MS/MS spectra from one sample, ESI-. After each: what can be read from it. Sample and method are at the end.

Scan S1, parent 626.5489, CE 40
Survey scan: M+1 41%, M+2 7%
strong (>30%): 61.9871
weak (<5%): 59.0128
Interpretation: Likely inorganic or metal-containing ion. Confidence 0.65. Observed at 6.9 min.

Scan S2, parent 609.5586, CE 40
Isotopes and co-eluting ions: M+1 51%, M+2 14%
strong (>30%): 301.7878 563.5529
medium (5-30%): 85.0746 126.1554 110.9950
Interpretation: Ion formula probably C37H73N2O4-. Much of the strong signal is not assigned to this ion. Observed at 6.9 min.

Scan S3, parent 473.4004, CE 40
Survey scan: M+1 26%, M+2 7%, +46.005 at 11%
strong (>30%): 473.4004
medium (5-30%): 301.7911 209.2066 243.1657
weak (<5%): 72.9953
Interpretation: Ion formula probably C31H53O3-. A better scan would help confirm this. Observed at 6.8 min.

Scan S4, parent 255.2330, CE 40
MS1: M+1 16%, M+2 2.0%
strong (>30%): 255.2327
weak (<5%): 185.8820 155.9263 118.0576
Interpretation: Ion formula probably C16H31O2-. A better scan would help confirm this. Observed at 6.7 min.

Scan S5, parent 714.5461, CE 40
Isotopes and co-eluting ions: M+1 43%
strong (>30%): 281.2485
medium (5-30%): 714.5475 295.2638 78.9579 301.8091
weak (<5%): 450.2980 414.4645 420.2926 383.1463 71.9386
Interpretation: Likely formula C40H78NO7P ([M-H]-, ion C40H77NO7P-). Likely class: Glycerophospholipids. A better scan would help confirm this. Confidence 0.92. Observed at 6.6 min.
Peak assignments: m/z 281.2485 C18H33O2-; m/z 295.2638 C19H35O2-; m/z 450.2980 C22H45NO6P-; m/z 714.5475 C40H77NO7P- (precursor)

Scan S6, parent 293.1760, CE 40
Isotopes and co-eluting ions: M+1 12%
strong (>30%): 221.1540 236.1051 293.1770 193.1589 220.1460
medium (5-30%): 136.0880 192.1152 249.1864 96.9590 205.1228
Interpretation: Mass differences fit CO2 to 249.1864. Formula: undetermined. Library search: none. Observed at 6.7 min.

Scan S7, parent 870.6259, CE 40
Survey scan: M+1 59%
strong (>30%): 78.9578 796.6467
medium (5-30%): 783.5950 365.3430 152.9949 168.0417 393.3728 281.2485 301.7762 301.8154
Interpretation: Ion formula probably C48H89NO10P-. A better scan would help confirm this. Observed at 6.7 min.

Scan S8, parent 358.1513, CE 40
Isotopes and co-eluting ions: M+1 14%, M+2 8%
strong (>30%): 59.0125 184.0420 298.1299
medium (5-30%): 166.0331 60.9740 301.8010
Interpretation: Likely metal adduct ion. Confidence 0.59. Observed at 6.8 min.

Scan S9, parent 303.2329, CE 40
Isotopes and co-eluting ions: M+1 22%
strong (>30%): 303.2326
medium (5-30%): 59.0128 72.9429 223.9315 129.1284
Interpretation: Composition C20H31O2-; not identified further. A better scan would help confirm this. Observed at 6.9 min.

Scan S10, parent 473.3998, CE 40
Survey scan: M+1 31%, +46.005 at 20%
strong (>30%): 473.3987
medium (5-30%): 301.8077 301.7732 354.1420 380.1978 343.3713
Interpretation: Ion formula probably C31H53O3-. A better scan would help confirm this. Observed at 6.7 min.

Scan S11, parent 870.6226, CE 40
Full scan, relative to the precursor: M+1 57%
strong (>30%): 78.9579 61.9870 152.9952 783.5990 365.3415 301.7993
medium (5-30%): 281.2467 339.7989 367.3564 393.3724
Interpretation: Ion formula probably C48H89NO10P-. A better scan would help confirm this. Observed at 6.8 min.

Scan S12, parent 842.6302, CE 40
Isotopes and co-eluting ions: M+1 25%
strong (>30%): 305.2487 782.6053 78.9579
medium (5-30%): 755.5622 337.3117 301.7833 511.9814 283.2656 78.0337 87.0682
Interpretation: A weak lead: PC O-38:3, C46H88NO7P, [M+HCOO]-. Confidence 0.59. Observed at 6.8 min.
Peak assignments: m/z 305.2487 C20H33O2-; m/z 337.3117 C22H41O2-; m/z 755.5622 C46H78NO5P-•; m/z 782.6053 C45H85NO7P- (C2H4O2 lost)

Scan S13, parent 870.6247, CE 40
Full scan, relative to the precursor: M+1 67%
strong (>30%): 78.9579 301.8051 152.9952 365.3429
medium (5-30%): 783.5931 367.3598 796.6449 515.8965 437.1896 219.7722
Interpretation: Composition C48H89NO10P-; not identified further. Observed at 6.9 min.

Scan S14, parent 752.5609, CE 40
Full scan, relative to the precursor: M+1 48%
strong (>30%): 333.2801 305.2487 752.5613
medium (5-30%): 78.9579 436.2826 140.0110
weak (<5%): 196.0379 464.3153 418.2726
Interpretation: Composition C43H79NO7P-; not identified further. Likely class: Glycerophospholipids. A better scan would help confirm this. Confidence 0.98. Observed at 6.8 min.
Peak assignments: m/z 140.0110 C2H7NO4P-; m/z 196.0379 C5H11NO5P-; m/z 305.2487 C20H33O2-; m/z 333.2801 C22H37O2-; m/z 436.2826 C21H43NO6P-; m/z 752.5613 C43H79NO7P- (precursor)

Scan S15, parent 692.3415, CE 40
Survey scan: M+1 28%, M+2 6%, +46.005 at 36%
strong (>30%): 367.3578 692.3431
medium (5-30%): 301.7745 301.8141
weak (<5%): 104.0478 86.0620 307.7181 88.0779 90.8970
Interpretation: Formula candidates: C32H55NO13P-, score 0.32. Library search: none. Observed at 6.8 min.

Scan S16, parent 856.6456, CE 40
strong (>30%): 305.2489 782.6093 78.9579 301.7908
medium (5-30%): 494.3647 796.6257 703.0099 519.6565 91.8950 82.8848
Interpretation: Composition C48H91NO9P-; not identified further. A better scan would help confirm this. Observed at 6.8 min.

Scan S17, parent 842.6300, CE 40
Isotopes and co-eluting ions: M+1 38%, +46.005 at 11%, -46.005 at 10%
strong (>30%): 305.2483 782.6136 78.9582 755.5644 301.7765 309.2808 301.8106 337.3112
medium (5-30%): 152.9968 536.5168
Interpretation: Ion formula probably C47H89NO9P-. A better scan would help confirm this. Observed at 6.9 min.

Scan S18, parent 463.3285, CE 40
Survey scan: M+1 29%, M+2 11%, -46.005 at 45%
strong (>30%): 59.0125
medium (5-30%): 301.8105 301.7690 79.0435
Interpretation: Ion formula probably C24H47O8-. A better scan would help confirm this. Observed at 6.7 min.

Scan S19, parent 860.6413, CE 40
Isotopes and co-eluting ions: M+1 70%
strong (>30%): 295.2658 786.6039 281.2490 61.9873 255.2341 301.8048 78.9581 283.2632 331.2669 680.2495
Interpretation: Composition C47H91NO10P-; not identified further. A better scan would help confirm this. Observed at 6.8 min.

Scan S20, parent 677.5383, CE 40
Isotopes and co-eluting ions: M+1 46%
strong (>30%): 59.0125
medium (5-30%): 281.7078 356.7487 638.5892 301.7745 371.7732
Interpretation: Likely inorganic or metal-containing ion. Confidence 0.65. Observed at 6.8 min.

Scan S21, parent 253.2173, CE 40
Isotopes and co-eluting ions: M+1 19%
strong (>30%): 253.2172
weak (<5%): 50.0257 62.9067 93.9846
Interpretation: Ion formula probably C16H29O2-. A better scan would help confirm this. Observed at 6.8 min.

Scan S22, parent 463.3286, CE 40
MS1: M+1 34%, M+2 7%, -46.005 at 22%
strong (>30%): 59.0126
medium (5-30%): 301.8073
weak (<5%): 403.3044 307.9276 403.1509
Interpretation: Ion formula probably C24H47O8-. A better scan would help confirm this. Observed at 6.8 min.

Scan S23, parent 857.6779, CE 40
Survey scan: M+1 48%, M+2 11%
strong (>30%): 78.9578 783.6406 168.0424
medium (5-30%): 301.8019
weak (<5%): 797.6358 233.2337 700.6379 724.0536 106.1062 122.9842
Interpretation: Composition C48H94N2O8P-; not identified further. Observed at 6.8 min.

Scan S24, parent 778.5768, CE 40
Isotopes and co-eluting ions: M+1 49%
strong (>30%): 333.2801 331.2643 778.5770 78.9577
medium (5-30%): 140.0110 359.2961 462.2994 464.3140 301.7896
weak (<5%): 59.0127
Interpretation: Ion formula probably C45H81NO7P-. Confidence 0.57. Observed at 6.8 min.
Peak assignments: m/z 140.0110 C2H7NO4P-; m/z 331.2643 C22H35O2-; m/z 333.2801 C22H37O2-; m/z 359.2961 C24H39O2-; m/z 462.2994 C23H45NO6P-; m/z 464.3140 C23H47NO6P-; m/z 778.5770 C45H81NO7P- (precursor)

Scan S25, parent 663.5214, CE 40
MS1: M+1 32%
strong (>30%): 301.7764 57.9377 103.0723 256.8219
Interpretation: Likely inorganic or metal-containing ion. Confidence 0.65. Observed at 6.8 min.

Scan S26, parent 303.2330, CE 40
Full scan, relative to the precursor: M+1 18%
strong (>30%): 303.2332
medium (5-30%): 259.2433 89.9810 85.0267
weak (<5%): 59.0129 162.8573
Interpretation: Composition C20H31O2-; not identified further. A better scan would help confirm this. Observed at 6.8 min.

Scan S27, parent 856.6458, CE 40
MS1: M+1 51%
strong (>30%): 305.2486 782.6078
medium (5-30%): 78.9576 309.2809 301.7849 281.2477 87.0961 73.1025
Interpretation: A weak lead: PC O-38:3, C46H88NO7P, [M+CH3COO]-. Confidence 0.63. Observed at 6.9 min.
Peak assignments: m/z 73.1025 C5H13-; m/z 281.2477 C18H33O2-; m/z 305.2486 C20H33O2-; m/z 782.6078 C45H85NO7P- (C3H6O2 lost)

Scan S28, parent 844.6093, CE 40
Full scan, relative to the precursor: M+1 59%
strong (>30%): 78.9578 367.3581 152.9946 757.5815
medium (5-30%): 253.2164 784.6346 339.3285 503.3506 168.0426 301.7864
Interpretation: Composition C46H87NO10P-; not identified further. A better scan would help confirm this. Observed at 6.8 min.

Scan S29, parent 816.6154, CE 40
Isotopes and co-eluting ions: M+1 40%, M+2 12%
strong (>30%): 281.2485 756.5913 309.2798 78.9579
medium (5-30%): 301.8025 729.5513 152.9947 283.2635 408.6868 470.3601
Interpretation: Ion formula probably C45H87NO9P-. Confidence 0.58. Observed at 6.8 min.
Peak assignments: m/z 152.9947 C3H6O5P-; m/z 281.2485 C18H33O2-; m/z 283.2635 C18H35O2-; m/z 309.2798 C20H37O2-; m/z 470.3601 C23H53NO6P-; m/z 756.5913 C43H83NO7P- (C2H4O2 lost)

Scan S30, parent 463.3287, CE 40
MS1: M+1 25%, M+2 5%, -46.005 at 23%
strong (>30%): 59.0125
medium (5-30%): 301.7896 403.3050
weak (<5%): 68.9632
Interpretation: Ion formula probably C24H47O8-. A better scan would help confirm this. Observed at 6.9 min.

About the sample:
Organism: Homo sapiens
MS platform: Thermo Q Exactive HF hybrid Orbitrap
Strain: A549
Time: 4 days
Treatment: mock infection (DMEM only)
Material: A549 cells
Study: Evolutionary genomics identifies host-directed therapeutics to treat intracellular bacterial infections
